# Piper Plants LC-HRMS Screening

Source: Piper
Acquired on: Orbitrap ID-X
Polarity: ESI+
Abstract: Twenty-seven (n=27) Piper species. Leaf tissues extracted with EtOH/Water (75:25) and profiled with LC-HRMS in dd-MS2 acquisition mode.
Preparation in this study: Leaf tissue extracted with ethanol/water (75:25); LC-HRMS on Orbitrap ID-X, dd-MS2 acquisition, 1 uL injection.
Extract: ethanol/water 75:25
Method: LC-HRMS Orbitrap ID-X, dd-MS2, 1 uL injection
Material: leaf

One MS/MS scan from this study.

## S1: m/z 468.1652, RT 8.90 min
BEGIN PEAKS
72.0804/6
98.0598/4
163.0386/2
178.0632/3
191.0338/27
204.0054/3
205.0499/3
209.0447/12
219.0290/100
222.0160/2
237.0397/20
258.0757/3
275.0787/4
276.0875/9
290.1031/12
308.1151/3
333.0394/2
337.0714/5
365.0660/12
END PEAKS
Best ion formula, uncertain: C25H26NO8+.
Peak formulas, by exact mass: 72.0804 C4H10N+; 191.0338 C10H7O4+; 209.0447 C10H9O5+; 219.0290 C11H7O5+; 237.0397 C11H9O6+; 276.0875 C14H14NO5+; 290.1031 C15H16NO5+; 337.0714 C19H13O6+; 365.0660 C20H13O7+
